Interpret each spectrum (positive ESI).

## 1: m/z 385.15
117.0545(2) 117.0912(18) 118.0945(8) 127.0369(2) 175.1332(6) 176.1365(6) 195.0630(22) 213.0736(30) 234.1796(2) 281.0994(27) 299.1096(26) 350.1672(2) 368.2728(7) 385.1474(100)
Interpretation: Low-mass fragments fit 117.0912 C6H13O2+, 117.0545 C5H9O3+. Formula: undetermined. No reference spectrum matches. Retention time: 6.3 min.

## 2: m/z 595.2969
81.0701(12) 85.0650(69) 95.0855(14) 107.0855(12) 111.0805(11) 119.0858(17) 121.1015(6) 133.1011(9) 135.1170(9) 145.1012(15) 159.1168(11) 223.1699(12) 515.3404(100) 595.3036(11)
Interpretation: Low-mass fragments fit 159.1168 C12H15+, 145.1012 C11H13+, 135.1170 C10H15+, 133.1011 C10H13+, 121.1015 C9H13+, 119.0858 C9H11+, 111.0805 C7H11O+, 107.0855 C8H11+, 95.0855 C7H11+, 85.0650 C5H9O+, 81.0701 C6H9+. Formula: undetermined. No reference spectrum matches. Retention time: 6.2 min.

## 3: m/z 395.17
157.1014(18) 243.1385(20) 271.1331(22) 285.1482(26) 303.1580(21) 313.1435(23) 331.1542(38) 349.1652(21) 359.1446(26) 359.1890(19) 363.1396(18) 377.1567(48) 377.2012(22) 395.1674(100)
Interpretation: Low-mass fragments fit 157.1014 C12H13+. Formula: undetermined. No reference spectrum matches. Retention time: 6.2 min.

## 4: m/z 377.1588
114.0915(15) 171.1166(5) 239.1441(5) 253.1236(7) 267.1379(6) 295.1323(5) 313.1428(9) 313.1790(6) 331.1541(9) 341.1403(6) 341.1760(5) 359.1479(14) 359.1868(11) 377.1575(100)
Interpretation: Low-mass fragments fit 171.1166 C13H15+, 114.0915 C6H12NO+. Formula: undetermined. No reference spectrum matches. Retention time: 6.1 min.

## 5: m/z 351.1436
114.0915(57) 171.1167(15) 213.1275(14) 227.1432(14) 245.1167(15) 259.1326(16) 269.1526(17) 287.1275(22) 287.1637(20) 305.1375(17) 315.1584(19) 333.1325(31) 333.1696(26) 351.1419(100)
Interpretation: Low-mass fragments fit 171.1167 C13H15+, 114.0915 C6H12NO+. Formula: undetermined. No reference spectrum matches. Retention time: 5.8 min.

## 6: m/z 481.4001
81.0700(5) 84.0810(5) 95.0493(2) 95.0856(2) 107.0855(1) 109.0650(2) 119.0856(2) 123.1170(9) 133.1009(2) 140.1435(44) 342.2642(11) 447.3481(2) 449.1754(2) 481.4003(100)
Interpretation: Low-mass fragments fit 140.1435 C9H18N+, 123.1170 C9H15+, 84.0810 C5H10N+, 81.0700 C6H9+. Formula: undetermined. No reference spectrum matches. Retention time: 6.1 min.

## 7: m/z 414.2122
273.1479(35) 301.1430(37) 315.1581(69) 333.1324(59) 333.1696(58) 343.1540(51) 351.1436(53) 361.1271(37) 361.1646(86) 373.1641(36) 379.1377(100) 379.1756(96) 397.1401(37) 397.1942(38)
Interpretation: Formula: undetermined. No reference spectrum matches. Retention time: 5.8 min.

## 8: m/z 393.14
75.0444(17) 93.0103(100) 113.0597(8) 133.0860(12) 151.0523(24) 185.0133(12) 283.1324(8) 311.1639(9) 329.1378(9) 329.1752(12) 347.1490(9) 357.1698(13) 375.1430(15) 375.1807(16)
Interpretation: Low-mass fragments fit 133.0860 C6H13O3+, 113.0597 C6H9O2+, 75.0444 C3H7O2+. Formula: undetermined. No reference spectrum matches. Retention time: 6.1 min.

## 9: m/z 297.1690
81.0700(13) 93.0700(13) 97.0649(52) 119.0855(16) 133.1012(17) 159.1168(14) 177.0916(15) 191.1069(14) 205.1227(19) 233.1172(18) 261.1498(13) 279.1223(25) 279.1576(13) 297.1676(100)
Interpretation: Low-mass fragments fit 159.1168 C12H15+, 133.1012 C10H13+, 119.0855 C9H11+, 97.0649 C6H9O+, 93.0700 C7H9+, 81.0700 C6H9+. Formula: undetermined. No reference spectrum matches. Retention time: 5.8 min.

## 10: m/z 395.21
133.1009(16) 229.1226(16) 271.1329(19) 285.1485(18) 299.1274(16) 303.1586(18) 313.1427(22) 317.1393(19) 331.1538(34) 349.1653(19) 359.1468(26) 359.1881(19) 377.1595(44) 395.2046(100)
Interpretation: Low-mass fragments fit 133.1009 C10H13+. Formula: undetermined. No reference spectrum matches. Retention time: 6.3 min.

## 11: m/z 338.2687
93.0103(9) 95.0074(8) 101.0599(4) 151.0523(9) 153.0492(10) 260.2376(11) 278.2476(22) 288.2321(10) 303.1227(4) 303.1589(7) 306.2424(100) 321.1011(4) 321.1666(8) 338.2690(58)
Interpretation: Formula: undetermined. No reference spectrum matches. Retention time: 6.2 min.

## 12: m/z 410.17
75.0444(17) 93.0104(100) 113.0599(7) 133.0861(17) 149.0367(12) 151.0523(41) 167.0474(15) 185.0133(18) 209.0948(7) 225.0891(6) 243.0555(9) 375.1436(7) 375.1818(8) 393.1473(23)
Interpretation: Low-mass fragments fit 133.0861 C6H13O3+, 113.0599 C6H9O2+, 75.0444 C3H7O2+. Formula: undetermined. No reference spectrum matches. Retention time: 6.0 min.

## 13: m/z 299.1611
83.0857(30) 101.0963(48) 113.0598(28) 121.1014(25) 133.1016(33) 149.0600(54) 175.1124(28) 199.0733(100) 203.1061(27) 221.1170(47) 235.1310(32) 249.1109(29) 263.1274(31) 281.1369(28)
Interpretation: Low-mass fragments fit 133.1016 C10H13+, 121.1014 C9H13+, 113.0598 C6H9O2+, 101.0963 C6H13O+, 83.0857 C6H11+. Formula: undetermined. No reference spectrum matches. Retention time: 6.3 min.

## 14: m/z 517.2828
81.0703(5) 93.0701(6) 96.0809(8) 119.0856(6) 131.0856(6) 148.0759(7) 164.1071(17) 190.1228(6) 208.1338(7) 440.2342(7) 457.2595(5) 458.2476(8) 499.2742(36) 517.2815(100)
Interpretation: Low-mass fragments fit 164.1071 C10H14NO+, 131.0856 C10H11+, 119.0856 C9H11+, 96.0809 C6H10N+, 93.0701 C7H9+, 81.0703 C6H9+. Formula: undetermined. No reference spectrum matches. Retention time: 6.2 min.

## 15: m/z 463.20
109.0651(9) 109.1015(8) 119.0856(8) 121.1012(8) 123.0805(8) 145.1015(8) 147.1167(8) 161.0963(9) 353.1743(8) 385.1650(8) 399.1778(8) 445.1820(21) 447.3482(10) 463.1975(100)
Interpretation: Low-mass fragments fit 147.1167 C11H15+, 145.1015 C11H13+, 123.0805 C8H11O+, 121.1012 C9H13+, 119.0856 C9H11+, 109.1015 C8H13+, 109.0651 C7H9O+. Formula: undetermined. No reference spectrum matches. Retention time: 6.1 min.

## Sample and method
Source given for the study: environmental samples
Mass spectrometer: Q Exactive
Setting: coral reef
Material: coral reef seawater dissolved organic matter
Extract: PPL solid phase extraction
Project: Coral Reef DOM - HRAMP
